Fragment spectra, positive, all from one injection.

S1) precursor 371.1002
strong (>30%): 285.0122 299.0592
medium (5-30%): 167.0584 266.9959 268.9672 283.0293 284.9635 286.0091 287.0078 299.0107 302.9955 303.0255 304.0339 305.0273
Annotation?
Likely siloxane background ion. This scan alone may not settle the call. Confidence 0.93. Observed at 428 s.

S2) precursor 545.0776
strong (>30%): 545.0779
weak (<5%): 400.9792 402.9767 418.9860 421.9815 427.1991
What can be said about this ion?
Likely inorganic or metal-containing ion. Confidence 0.65. Observed at 443 s.

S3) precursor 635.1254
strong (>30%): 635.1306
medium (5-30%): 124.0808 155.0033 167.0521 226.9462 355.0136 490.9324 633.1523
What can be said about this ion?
Likely siloxane background ion. This scan alone may not settle the call. Confidence 0.93. Observed at 444 s.

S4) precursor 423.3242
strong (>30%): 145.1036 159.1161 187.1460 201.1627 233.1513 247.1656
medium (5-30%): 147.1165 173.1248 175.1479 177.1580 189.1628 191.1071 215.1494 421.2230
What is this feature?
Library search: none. No confident formula. Low-mass fragments fit 159.1161 C12H15+, 147.1165 C11H15+. Observed at 445 s.

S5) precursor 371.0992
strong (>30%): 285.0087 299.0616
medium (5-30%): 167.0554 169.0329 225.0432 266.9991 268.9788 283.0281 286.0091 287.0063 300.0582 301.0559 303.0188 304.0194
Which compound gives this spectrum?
Likely siloxane background ion. Confidence 0.95. Observed at 461 s.

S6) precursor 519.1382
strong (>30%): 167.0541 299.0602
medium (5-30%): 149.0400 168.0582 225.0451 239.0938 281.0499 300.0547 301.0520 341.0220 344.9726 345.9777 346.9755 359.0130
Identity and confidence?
Likely siloxane background ion. Confidence 0.95. Observed at 462 s.

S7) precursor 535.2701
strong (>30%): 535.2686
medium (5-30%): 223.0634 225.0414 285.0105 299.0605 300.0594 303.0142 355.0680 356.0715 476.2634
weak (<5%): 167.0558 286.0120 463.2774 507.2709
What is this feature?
Likely siloxane background ion. Confidence 0.95. Observed at 463 s.

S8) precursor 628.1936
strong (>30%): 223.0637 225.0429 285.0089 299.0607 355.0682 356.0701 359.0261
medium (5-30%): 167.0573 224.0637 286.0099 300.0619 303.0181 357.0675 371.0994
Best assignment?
Likely siloxane background ion. Confidence 0.95. Observed at 490 s.

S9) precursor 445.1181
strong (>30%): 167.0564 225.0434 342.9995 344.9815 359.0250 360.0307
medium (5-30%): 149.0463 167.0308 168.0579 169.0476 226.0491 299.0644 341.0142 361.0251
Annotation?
Likely siloxane background ion. Confidence 0.95. Observed at 492 s.

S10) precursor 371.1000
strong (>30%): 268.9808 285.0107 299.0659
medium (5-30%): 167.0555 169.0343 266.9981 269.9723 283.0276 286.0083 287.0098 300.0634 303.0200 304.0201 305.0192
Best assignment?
Likely siloxane background ion. Confidence 0.95. Observed at 492 s.

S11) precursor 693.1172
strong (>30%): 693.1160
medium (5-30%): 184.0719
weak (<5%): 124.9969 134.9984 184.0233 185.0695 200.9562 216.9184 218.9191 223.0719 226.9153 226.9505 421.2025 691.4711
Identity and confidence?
Likely inorganic or metal-containing ion. This scan alone may not settle the call. Confidence 0.78. Observed at 510 s.

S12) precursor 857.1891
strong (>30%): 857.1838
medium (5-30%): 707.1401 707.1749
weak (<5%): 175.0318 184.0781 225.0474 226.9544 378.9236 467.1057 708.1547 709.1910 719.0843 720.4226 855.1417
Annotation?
Likely siloxane background ion. This scan alone may not settle the call. Confidence 0.93. Observed at 515 s.

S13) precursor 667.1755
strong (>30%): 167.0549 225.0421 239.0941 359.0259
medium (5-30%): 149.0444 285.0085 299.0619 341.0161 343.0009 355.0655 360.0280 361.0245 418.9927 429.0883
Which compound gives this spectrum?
Likely siloxane background ion. Confidence 0.95. Observed at 517 s.

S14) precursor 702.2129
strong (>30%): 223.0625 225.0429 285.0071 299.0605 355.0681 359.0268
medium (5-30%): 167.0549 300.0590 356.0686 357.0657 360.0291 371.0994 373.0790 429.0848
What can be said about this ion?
Likely siloxane background ion. Confidence 0.95. Observed at 517 s.

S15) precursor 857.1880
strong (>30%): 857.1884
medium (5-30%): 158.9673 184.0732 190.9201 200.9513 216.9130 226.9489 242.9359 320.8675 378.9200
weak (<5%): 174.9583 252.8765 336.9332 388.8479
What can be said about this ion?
Likely siloxane background ion. This scan alone may not settle the call. Confidence 0.93. Observed at 521 s.

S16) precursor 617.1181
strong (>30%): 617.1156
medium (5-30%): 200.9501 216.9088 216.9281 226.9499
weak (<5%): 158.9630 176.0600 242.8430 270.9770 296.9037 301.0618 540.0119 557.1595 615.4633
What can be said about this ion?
Likely inorganic or metal-containing ion. Confidence 0.65. Observed at 524 s.

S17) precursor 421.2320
strong (>30%): 146.9819 [C2H5NaO4P+] 221.0556 [C6H15NaO5P+] 321.1415 [C12H27NaO6P+ loss of C6H12O] 421.2304 [C18H39NaO7P+ precursor]
medium (5-30%): 141.0892 [C6H14NaO2+] 147.9844 158.9618 164.9907 203.0384 216.9200 218.9278 222.0609 322.1304 339.1508
What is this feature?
Tentatively Tri(butoxyethyl)phosphate, CCCCOCCOP(=O)(OCCOCCCC)OCCOCCCC (C18H39O7P, [M+Na]+). This scan alone may not settle the call. Confidence 0.58. Observed at 527 s.
Ranked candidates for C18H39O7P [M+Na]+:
  0.58 Tri(butoxyethyl)phosphate, CCCCOCCOP(=O)(OCCOCCCC)OCCOCCCC
  0.08 tris[2-(2-methylpropoxy)ethyl] phosphate, CC(C)COCCOP(=O)(OCCOCC(C)C)OCCOCC(C)C
  0.06 tris(6-hydroxyhexyl) phosphate, O=P(OCCCCCCO)(OCCCCCCO)OCCCCCCO
  0.03 tris(2-butan-2-yloxyethyl) phosphate, CCC(C)OCCOP(=O)(OCCOC(C)CC)OCCOC(C)CC
  0.25 something else

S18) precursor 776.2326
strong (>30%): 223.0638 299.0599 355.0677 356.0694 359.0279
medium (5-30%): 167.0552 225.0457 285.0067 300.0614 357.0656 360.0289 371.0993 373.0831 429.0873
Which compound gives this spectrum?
Likely siloxane background ion. Confidence 0.95. Observed at 539 s.

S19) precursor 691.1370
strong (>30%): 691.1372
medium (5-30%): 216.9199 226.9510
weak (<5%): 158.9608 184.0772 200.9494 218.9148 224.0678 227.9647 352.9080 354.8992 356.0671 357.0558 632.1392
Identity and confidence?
Likely inorganic or metal-containing ion. This scan alone may not settle the call. Confidence 0.78. Observed at 547 s.

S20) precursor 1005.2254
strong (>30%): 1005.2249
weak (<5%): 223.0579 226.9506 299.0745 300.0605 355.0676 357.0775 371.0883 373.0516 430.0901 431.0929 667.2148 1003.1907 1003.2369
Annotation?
Likely siloxane background ion. This scan alone may not settle the call. Confidence 0.93. Observed at 553 s.

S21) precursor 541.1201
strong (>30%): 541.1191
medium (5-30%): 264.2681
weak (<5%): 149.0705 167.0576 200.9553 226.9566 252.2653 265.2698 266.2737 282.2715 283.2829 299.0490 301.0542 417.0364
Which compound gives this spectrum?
Likely siloxane background ion. This scan alone may not settle the call. Confidence 0.84. Observed at 561 s.

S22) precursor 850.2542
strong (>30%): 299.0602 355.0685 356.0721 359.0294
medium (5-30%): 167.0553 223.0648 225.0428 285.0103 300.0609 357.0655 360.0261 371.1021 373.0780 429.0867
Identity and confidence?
Likely siloxane background ion. Confidence 0.95. Observed at 562 s.

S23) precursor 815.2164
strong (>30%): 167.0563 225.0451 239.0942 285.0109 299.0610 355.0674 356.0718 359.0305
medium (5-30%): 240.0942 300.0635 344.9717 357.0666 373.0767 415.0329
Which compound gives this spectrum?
Likely siloxane background ion. Confidence 0.95. Observed at 563 s.

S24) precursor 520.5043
strong (>30%): 264.2683 [C18H34N+]
medium (5-30%): 200.9546 225.0400 252.2347 252.2640 265.2749 282.2780 [C18H36NO+] 283.2834 299.0727
weak (<5%): 218.9175 257.2726 296.3305 [C20H42N+] 344.9680 502.4773
What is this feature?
Likely the lipid Cer 34:1;O2 (C34H67NO3, [M+H-H2O]+). Confidence 0.73. Observed at 567 s.

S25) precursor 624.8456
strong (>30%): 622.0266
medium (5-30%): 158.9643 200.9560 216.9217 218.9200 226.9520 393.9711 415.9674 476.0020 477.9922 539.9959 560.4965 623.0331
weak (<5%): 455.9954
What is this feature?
Likely inorganic or metal-containing ion. This scan alone may not settle the call. Confidence 0.78. Observed at 570 s.

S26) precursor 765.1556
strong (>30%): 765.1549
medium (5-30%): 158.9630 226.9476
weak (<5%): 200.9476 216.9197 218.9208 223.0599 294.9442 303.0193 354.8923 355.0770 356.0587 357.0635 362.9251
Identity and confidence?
Likely siloxane background ion. This scan alone may not settle the call. Confidence 0.93. Observed at 571 s.

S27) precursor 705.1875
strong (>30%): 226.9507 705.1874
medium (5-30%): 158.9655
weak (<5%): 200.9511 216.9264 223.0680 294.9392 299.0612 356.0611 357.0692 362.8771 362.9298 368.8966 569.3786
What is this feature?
Likely siloxane background ion. This scan alone may not settle the call. Confidence 0.93. Observed at 571 s.

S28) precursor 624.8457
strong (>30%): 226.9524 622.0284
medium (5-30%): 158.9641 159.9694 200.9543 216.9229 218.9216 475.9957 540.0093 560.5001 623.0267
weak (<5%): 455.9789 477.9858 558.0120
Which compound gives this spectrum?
Likely inorganic or metal-containing ion. This scan alone may not settle the call. Confidence 0.78. Observed at 572 s.

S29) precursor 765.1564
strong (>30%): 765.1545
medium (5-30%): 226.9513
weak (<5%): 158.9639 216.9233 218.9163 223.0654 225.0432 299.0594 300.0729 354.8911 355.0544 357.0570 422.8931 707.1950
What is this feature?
Likely siloxane background ion. This scan alone may not settle the call. Confidence 0.93. Observed at 573 s.

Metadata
Source given for the study: animalia
MS platform: maXis
Preparation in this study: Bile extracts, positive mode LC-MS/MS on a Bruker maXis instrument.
Method: positive mode LC-MS/MS, maXis
Material: bile
Title: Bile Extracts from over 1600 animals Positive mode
Tags: Bile Acids, Animals, Bile Salts
Accession: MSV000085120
